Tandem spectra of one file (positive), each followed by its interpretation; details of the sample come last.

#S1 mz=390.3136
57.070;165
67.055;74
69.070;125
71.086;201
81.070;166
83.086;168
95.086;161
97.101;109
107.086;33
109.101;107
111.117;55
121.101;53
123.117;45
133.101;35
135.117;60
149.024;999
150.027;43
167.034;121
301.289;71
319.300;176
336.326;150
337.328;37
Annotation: Formula candidates: C21H45NO3P+ 0.40. Small ions: 135.117 C10H15+, 121.101 C9H13+, 111.117 C8H15+, 109.101 C8H13+, 97.101 C7H13+, 95.086 C7H11+, 83.086 C6H11+, 81.070 C6H9+, 71.086 C5H11+, 69.070 C5H9+, 67.055 C5H7+, 57.070 C4H9+. Retention 389 s.

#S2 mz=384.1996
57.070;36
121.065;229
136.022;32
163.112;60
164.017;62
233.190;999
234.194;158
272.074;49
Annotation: Tentative composition C23H30NO2S+. Likely class: Benzothiazoles. (p = 0.66). Retention 388 s.
Fragment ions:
  121.065: C8H9O+
  163.112: C11H15O+
  164.017: C8H6NOS+
  233.190: C16H25O+
  272.074: C15H14NO2S+

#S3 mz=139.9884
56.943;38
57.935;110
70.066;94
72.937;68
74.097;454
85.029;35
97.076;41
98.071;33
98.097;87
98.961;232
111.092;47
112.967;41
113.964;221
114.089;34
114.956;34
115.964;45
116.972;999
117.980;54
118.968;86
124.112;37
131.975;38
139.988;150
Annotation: Likely inorganic or metal-containing ion. (p = 0.80). Retention 376 s.

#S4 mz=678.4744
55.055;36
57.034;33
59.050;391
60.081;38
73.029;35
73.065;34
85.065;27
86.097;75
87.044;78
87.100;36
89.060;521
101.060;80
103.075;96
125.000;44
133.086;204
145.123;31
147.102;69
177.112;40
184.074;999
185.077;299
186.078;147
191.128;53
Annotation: Small ions: 147.102 C7H15O3+, 133.086 C6H13O3+, 103.075 C5H11O2+, 101.060 C5H9O2+, 89.060 C4H9O2+, 87.044 C4H7O2+, 86.097 C5H12N+, 59.050 C3H7O+. Often a marker: 133.086 (polyethylene glycol unit), 89.060 (polyethylene glycol unit); isomers are possible. Retention 382 s.

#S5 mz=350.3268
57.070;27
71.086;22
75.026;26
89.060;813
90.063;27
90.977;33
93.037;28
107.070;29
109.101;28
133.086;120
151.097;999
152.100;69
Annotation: Tentatively 2-[2-(2-tridecoxyethoxy)ethoxy]ethanol, CCCCCCCCCCCCCOCCOCCOCCO or a related isomer (C19H40O4, [M+NH4]+). Likely class: Organooxygen compounds. (p = 0.50). Retention 374 s.
Candidates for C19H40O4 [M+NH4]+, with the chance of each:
  2-[2-(2-tridecoxyethoxy)ethoxy]ethanol, CCCCCCCCCCCCCOCCOCCOCCO, p=50%
  2-[2-(2-tridecan-2-yloxyethoxy)ethoxy]ethanol, CCCCCCCCCCCC(C)OCCOCCOCCO, p=9%
  none of these, p=41%
Fragment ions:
  151.097: C6H15O4+

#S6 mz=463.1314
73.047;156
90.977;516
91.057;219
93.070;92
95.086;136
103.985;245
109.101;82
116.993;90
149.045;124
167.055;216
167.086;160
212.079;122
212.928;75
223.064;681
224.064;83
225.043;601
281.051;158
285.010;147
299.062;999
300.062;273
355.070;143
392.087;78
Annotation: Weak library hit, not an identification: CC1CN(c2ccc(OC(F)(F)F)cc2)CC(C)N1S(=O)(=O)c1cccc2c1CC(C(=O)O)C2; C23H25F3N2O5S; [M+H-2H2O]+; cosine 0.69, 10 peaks. Small ions: 149.045 C5H9O5+, 109.101 C8H13+, 95.086 C7H11+, 93.070 C7H9+. Retention 379 s.

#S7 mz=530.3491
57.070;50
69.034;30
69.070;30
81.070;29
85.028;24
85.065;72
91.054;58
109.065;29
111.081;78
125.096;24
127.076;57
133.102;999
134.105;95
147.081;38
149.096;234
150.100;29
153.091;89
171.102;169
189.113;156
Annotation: C31H48NO6+; most likely C31H44O6 as [M+NH4]+. No structure assigned. Likely class: Benzene and substituted derivatives. (p = 0.89). Retention 373 s.
Fragment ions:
  57.070: C4H9+
  85.065: C5H9O+
  91.054: C7H7+
  111.081: C7H11O+
  127.076: C7H11O2+
  133.102: C10H13+
  149.096: C10H13O+
  153.091: C9H13O2+
  171.102: C9H15O3+
  189.113: C9H17O4+

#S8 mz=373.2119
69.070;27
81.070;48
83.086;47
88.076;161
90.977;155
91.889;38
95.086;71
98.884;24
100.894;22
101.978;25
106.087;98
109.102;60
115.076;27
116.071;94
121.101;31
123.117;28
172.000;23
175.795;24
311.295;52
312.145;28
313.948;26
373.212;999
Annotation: Small ions: 123.117 C9H15+, 121.101 C9H13+, 116.071 C5H10NO2+, 115.076 C6H11O2+, 109.102 C8H13+, 106.087 C4H12NO2+, 95.086 C7H11+, 88.076 C4H10NO+, 83.086 C6H11+, 81.070 C6H9+, 69.070 C5H9+. Retention 388 s.

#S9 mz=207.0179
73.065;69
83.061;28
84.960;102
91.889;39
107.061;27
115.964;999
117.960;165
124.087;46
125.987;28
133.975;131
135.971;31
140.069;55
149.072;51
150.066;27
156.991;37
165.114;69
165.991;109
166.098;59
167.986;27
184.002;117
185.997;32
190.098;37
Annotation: Likely inorganic or metal-containing ion. (p = 0.80). Retention 380 s.

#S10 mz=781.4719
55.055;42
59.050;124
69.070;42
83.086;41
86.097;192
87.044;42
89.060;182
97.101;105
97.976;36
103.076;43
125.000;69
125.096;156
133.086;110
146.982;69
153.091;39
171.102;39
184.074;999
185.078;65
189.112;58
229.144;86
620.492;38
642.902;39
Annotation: Small ions: 133.086 C6H13O3+, 125.096 C8H13O+, 97.101 C7H13+, 89.060 C4H9O2+, 86.097 C5H12N+, 59.050 C3H7O+. Often a marker: 89.060 (polyethylene glycol unit); isomers are possible. Retention 377 s.

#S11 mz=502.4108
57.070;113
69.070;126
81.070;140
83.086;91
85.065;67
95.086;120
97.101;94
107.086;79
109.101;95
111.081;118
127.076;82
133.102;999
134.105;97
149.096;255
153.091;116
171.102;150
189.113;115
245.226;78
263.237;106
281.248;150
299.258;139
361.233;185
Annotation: Tentative composition C28H56NO6+. (p = 0.69). Retention 376 s.
Fragment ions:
  57.070: C4H9+
  69.070: C5H9+
  81.070: C6H9+
  83.086: C6H11+
  85.065: C5H9O+
  95.086: C7H11+
  97.101: C7H13+
  107.086: C8H11+
  109.101: C8H13+
  111.081: C7H11O+
  127.076: C7H11O2+
  133.102: C10H13+
  149.096: C10H13O+
  153.091: C9H13O2+
  171.102: C9H15O3+
  189.113: C9H17O4+
  245.226: C18H29+
  263.237: C18H31O+
  281.248: C18H33O2+
  299.258: C18H35O3+

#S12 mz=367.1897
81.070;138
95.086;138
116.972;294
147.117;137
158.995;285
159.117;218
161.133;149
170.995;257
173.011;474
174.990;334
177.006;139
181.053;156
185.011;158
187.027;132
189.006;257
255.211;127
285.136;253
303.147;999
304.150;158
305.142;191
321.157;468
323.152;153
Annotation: Small ions: 161.133 C12H17+, 159.117 C12H15+, 147.117 C11H15+, 95.086 C7H11+, 81.070 C6H9+. Retention 381 s.

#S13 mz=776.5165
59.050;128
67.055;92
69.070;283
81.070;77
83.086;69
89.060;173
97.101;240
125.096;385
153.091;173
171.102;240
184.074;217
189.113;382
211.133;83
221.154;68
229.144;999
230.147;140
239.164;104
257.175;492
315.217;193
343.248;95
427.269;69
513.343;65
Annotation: C40H74NO13+; most likely C40H70O13 as [M+NH4]+. No structure assigned. (p = 0.79). Retention 378 s.
Fragment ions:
  59.050: C3H7O+
  67.055: C5H7+
  69.070: C5H9+
  81.070: C6H9+
  83.086: C6H11+
  89.060: C4H9O2+
  97.101: C7H13+
  125.096: C8H13O+
  153.091: C9H13O2+
  171.102: C9H15O3+
  184.074: C9H12O4+•
  189.113: C9H17O4+
  211.133: C12H19O3+
  221.154: C14H21O2+
  229.144: C12H21O4+
  239.164: C14H23O3+
  257.175: C14H25O4+
  315.217: C17H31O5+
  343.248: C19H35O5+
  427.269: C23H39O7+
  513.343: C28H49O8+

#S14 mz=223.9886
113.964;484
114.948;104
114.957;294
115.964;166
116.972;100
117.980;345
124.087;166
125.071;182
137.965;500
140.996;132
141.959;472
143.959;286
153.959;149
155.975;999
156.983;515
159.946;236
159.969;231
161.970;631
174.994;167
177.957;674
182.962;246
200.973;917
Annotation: Likely inorganic or metal-containing ion. (p = 0.80). Retention 377 s.

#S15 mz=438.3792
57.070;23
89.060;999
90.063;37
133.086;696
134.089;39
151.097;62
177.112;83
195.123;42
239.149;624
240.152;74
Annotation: C23H52NO6+; most likely C23H48O6 as [M+NH4]+. No structure assigned. Likely class: Organooxygen compounds. (p = 0.89). Retention 373 s.
Candidates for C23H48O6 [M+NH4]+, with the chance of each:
  2-[2-[2-[2-(2-tridecoxyethoxy)ethoxy]ethoxy]ethoxy]ethanol, CCCCCCCCCCCCCOCCOCCOCCOCCOCCO, p=20%
  CCCCCCCCCCCC(C)OCCOCCOCCOCCOCCO (in silico), p=11%
  none of these, p=69%
Fragment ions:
  151.097: C6H15O4+
  195.123: C8H19O5+
  239.149: C10H23O6+

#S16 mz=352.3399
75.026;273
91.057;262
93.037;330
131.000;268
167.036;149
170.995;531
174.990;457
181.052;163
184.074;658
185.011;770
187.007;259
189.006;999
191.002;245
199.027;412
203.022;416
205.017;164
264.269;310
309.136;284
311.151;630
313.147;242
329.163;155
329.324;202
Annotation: Unknown. Retention 387 s.

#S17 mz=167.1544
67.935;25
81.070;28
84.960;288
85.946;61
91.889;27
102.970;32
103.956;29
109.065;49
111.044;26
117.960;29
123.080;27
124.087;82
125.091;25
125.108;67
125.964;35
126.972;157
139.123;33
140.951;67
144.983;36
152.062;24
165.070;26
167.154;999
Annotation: Tentative composition C10H19N2+. This spectrum alone may not be enough to confirm it. Retention 372 s.

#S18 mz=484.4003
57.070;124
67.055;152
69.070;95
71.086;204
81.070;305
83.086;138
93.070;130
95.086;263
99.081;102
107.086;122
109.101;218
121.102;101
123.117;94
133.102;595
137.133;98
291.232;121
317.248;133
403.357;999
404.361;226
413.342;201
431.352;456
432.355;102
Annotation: C28H54NO5+; most likely C28H50O5 as [M+NH4]+. No structure assigned. (p = 0.88). Retention 380 s.
Fragment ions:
  57.070: C4H9+
  67.055: C5H7+
  69.070: C5H9+
  71.086: C5H11+
  81.070: C6H9+
  83.086: C6H11+
  93.070: C7H9+
  95.086: C7H11+
  99.081: C6H11O+
  107.086: C8H11+
  109.101: C8H13+
  121.102: C9H13+
  123.117: C9H15+
  133.102: C10H13+
  137.133: C10H17+
  403.357: C27H47O2+ (CH7NO3 lost)
  413.342: C28H45O2+ (H9NO3 lost)
  431.352: C28H47O3+ (2 H2O + NH3 lost)

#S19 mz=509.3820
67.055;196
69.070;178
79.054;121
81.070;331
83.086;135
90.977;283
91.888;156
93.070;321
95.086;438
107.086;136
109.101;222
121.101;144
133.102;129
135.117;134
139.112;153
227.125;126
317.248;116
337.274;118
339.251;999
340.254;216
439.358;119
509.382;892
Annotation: C28H54NaO6+; most likely C28H54O6 as [M+Na]+. No structure assigned. This ion alone may not settle the call. (p = 0.78). Retention 380 s.
Fragment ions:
  67.055: C5H7+
  69.070: C5H9+
  79.054: C6H7+
  81.070: C6H9+
  83.086: C6H11+
  93.070: C7H9+
  95.086: C7H11+
  107.086: C8H11+
  109.101: C8H13+
  121.101: C9H13+
  133.102: C10H13+
  135.117: C10H15+
  139.112: C9H15O+
  227.125: C10H20NaO4+
  337.274: C21H37O3+
  339.251: C18H36NaO4+
  509.382: precursor

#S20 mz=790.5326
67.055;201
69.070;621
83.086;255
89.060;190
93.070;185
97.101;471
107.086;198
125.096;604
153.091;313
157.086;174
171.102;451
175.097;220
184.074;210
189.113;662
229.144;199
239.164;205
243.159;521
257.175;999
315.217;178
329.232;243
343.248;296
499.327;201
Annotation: C41H76NO13+; most likely C41H72O13 as [M+NH4]+. No structure assigned. (p = 0.77). Retention 385 s.
Fragment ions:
  67.055: C5H7+
  69.070: C5H9+
  83.086: C6H11+
  89.060: C4H9O2+
  93.070: C7H9+
  97.101: C7H13+
  107.086: C8H11+
  125.096: C8H13O+
  153.091: C9H13O2+
  157.086: C8H13O3+
  171.102: C9H15O3+
  175.097: C8H15O4+
  184.074: C9H12O4+•
  189.113: C9H17O4+
  229.144: C12H21O4+
  239.164: C14H23O3+
  243.159: C13H23O4+
  257.175: C14H25O4+
  315.217: C17H31O5+
  329.232: C18H33O5+
  343.248: C19H35O5+
  499.327: C27H47O8+

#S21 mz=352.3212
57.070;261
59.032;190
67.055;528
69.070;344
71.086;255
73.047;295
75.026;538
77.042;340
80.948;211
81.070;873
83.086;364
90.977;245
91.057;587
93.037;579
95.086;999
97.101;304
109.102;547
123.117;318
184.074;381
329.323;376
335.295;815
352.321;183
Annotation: Formula candidates: C22H42NO2+ 0.74. Top candidate: [M+H]+ of C22H41NO2. Assuming C22H42NO2+: main product ions: 335.295 C22H39O2+, 123.117 C9H15+, 109.102 C8H13+, 97.101 C7H13+, 95.086 C7H11+, 83.086 C6H11+, 81.070 C6H9+, 71.086 C5H11+, 69.070 C5H9+, 67.055 C5H7+, 57.070 C4H9+. Neutral losses: NH3 to 335.295. Retention 381 s.

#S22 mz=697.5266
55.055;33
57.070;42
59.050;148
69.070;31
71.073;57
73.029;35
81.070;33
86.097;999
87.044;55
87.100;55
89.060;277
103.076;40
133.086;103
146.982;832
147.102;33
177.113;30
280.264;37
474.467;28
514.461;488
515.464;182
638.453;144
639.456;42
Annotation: C37H75N2NaO6P+; most likely C37H75N2O6P as [M+Na]+. No structure assigned. This scan alone may not settle the call. (p = 0.87). Retention 380 s.
Fragment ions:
  57.070: C4H9+
  59.050: C3H7O+
  86.097: C5H12N+
  87.044: C4H7O2+
  146.982: C2H5NaO4P+
  514.461: C32H61NNaO2+
  638.453: C34H66NNaO6P+ (C3H9N lost)

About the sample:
Species: Homo sapiens
Instrument: Q Exactive
Study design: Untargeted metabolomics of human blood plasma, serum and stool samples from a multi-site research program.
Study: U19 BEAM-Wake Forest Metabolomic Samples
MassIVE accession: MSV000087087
